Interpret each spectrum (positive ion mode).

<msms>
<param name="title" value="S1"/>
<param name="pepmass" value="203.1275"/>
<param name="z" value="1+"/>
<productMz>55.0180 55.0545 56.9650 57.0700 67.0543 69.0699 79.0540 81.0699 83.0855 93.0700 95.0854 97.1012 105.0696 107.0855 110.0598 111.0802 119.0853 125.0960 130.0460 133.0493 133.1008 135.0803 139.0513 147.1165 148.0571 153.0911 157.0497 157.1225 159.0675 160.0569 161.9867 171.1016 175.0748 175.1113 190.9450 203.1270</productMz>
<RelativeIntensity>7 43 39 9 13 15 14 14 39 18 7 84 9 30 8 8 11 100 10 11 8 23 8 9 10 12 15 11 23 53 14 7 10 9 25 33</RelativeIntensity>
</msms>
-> [M+H]+ of C10H18O4; best candidate, uncertain: COC(=O)CCCCCCCC(=O)O. Confidence 0.60. Retention 3.1 min.
Peak assignments: 55.0180: C3H3O+; 55.0545: C4H7+; 57.0700: C4H9+; 67.0543: C5H7+; 69.0699: C5H9+; 79.0540: C6H7+; 81.0699: C6H9+; 83.0855: C6H11+; 93.0700: C7H9+; 95.0854: C7H11+; 97.1012: C7H13+; 105.0696: C8H9+; 107.0855: C8H11+; 111.0802: C7H11O+; 119.0853: C9H11+; 125.0960: C8H13O+; 133.0493: C5H9O4+; 135.0803: C9H11O+; 153.0911: C9H13O2+; 157.1225: C9H17O2+; 171.1016: C9H15O3+; 203.1270: C10H19O4+ precursor
Candidates for C10H18O4 [M+H]+, with the chance of each: COC(=O)CCCCCCCC(=O)O: 60%; Sebacic acid, O=C(O)CCCCCCCCC(=O)O: 9%; something else: 31%

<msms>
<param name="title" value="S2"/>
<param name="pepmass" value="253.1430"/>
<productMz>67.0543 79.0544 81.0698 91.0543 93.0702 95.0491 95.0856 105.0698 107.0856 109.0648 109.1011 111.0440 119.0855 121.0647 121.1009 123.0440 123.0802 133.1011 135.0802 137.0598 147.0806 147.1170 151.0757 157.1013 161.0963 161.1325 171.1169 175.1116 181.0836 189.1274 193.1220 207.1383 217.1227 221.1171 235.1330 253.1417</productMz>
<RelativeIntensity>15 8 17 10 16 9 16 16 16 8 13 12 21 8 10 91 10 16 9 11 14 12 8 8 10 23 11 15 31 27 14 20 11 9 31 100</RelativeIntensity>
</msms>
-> Precursor loses H2O to 235.1330, CH2O2 to 207.1383, CH2O2 + H2O to 189.1274, C6H10O4 to 107.0856. By mass alone: 161.1325 C12H17+, 147.1170 C11H15+, 133.1011 C10H13+, 123.0440 C7H7O2+, 121.0647 C8H9O+, 119.0855 C9H11+, 111.0440 C6H7O2+, 109.1011 C8H13+, 109.0648 C7H9O+, 107.0856 C8H11+, 105.0698 C8H9+, 95.0856 C7H11+, 95.0491 C6H7O+, 93.0702 C7H9+, 91.0543 C7H7+, 81.0698 C6H9+, 79.0544 C6H7+, 67.0543 C5H7+. Retention 3.0 min.

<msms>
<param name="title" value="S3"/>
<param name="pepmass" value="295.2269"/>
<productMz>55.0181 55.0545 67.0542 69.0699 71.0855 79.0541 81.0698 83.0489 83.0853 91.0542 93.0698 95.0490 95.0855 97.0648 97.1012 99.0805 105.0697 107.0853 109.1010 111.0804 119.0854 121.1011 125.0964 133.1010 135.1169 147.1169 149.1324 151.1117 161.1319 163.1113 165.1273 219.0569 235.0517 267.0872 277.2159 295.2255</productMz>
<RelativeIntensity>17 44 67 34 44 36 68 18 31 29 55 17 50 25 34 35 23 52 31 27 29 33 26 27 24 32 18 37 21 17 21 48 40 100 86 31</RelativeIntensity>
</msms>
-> Precursor loses H2O to 277.2159. By mass alone: 161.1319 C12H17+, 149.1324 C11H17+, 147.1169 C11H15+, 135.1169 C10H15+, 133.1010 C10H13+, 125.0964 C8H13O+, 119.0854 C9H11+, 111.0804 C7H11O+, 109.1010 C8H13+, 107.0853 C8H11+, 105.0697 C8H9+, 99.0805 C6H11O+, 97.1012 C7H13+, 97.0648 C6H9O+, 95.0855 C7H11+, 93.0698 C7H9+, 91.0542 C7H7+, 83.0853 C6H11+, 81.0698 C6H9+, 79.0541 C6H7+, 71.0855 C5H11+, 69.0699 C5H9+, 67.0542 C5H7+, 55.0545 C4H7+, 55.0181 C3H3O+. Retention 3.1 min.

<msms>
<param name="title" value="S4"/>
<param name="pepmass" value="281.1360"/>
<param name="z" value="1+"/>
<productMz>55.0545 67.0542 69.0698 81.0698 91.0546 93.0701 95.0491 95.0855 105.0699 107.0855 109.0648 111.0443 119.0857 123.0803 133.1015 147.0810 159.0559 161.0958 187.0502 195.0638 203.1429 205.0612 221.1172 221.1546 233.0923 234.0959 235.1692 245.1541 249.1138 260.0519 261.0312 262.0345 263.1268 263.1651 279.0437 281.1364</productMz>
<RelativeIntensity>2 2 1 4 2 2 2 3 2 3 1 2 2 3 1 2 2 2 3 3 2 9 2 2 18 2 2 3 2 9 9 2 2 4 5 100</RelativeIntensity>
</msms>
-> Tentative composition C13H22NaO5+. This ion alone may not settle the call. Retention 3.0 min.

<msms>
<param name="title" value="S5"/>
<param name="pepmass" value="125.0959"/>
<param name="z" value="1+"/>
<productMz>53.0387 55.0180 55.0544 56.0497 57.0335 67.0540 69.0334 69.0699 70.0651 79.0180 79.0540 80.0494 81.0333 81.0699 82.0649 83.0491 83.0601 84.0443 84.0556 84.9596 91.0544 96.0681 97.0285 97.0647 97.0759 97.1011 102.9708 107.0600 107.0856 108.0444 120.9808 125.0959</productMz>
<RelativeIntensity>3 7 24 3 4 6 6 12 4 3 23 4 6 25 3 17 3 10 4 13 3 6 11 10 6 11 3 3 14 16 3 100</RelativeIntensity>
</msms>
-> Precursor loses H2O to 107.0856, CO to 97.1011, C3H6 to 83.0491, C2H6O to 79.0540. By mass alone: 107.0856 C8H11+, 97.1011 C7H13+, 97.0759 C5H9N2+, 97.0647 C6H9O+, 84.0556 C3H6N3+, 83.0601 C4H7N2+, 83.0491 C5H7O+, 82.0649 C5H8N+, 81.0699 C6H9+, 80.0494 C5H6N+, 79.0540 C6H7+, 70.0651 C4H8N+, 69.0699 C5H9+, 69.0334 C4H5O+, 67.0540 C5H7+, 57.0335 C3H5O+, 56.0497 C3H6N+, 55.0544 C4H7+, 55.0180 C3H3O+, 53.0387 C4H5+. Retention 3.1 min.

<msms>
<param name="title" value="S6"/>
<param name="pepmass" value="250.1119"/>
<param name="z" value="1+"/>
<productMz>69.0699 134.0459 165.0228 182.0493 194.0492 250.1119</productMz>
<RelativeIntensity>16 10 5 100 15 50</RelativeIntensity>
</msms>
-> [M+H]+ of C11H15N5S; best candidate, uncertain: N-(3-methylbut-2-enyl)-2-methylsulfanyl-7H-purin-6-amine, CSc1nc(NCC=C(C)C)c2[nH]cnc2n1. Confidence 0.62. Retention 3.1 min.
Peak assignments: 69.0699: C5H9+; 134.0459: C5H4N5+; 165.0228: C6H5N4S+; 182.0493: C6H8N5S+; 194.0492: C7H8N5S+; 250.1119: C11H16N5S+ precursor
Candidates for C11H15N5S [M+H]+, with the chance of each: N-(3-methylbut-2-enyl)-2-methylsulfanyl-7H-purin-6-amine, CSc1nc(NCC=C(C)C)c2[nH]cnc2n1: 62%; something else: 38%

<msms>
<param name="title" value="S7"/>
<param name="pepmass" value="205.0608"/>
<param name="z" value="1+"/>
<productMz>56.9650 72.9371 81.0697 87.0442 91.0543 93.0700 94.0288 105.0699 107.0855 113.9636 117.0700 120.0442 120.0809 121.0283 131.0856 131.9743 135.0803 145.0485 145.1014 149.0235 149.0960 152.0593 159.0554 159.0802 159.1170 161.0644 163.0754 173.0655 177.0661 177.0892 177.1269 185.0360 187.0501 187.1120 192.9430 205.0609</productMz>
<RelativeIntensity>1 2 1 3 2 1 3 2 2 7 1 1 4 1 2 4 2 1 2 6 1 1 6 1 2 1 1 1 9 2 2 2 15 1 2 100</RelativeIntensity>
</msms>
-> Tentative composition C10H9N2O3+. Confidence 0.78. Retention 3.0 min.
Peak assignments: 91.0543: C7H7+; 93.0700: C7H9+; 94.0288: C5H4NO+; 105.0699: C8H9+; 117.0700: C9H9+; 120.0442: C7H6NO+; 121.0283: C7H5O2+; 149.0235: C8H5O3+; 159.0554: C9H7N2O+; 177.0661: C9H9N2O2+; 187.0501: C10H7N2O2+; 205.0609: C10H9N2O3+ precursor

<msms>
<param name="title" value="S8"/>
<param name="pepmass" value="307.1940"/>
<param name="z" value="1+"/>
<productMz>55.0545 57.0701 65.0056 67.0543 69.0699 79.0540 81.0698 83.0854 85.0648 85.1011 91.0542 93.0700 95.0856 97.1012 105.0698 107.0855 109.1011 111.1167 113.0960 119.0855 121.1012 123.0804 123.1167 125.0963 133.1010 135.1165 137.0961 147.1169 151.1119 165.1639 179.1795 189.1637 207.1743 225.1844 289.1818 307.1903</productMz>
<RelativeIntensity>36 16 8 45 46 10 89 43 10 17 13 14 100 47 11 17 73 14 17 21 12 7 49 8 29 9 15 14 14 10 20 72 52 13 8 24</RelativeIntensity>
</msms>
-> Tentative formulas, best first: C15H31O4S+ (100% of fragment height). The first would be C15H30O4S as [M+H]+. Assuming C15H31O4S+: fragments: 225.1844 C14H25O2+, 207.1743 C14H23O+, 189.1637 C14H21+, 179.1795 C13H23+, 165.1639 C12H21+, 151.1119 C10H15O+, 147.1169 C11H15+, 137.0961 C9H13O+, 135.1165 C10H15+, 133.1010 C10H13+, 125.0963 C8H13O+, 123.1167 C9H15+, 123.0804 C8H11O+, 119.0855 C9H11+, 113.0960 C7H13O+, 111.1167 C8H15+, 109.1011 C8H13+, 107.0855 C8H11+, 105.0698 C8H9+, 97.1012 C7H13+, 95.0856 C7H11+, 93.0700 C7H9+, 91.0542 C7H7+, 85.1011 C6H13+, 85.0648 C5H9O+, 83.0854 C6H11+, 81.0698 C6H9+, 79.0540 C6H7+, 69.0699 C5H9+, 67.0543 C5H7+, 65.0056 CH5OS+, 57.0701 C4H9+, 55.0545 C4H7+. Retention 3.1 min.

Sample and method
Source given for the study: community of bacterial strains
MS platform: Q Exactive Plus
Sample metadata: setting: sponge inner cup; method: Q Exactive Plus, C18, positive mode; material: bacterial culture ethyl acetate extract; medium: marine broth; extract: ethyl acetate
Project: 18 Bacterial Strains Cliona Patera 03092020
Keywords: bacteria, marine, cliona patera
Repository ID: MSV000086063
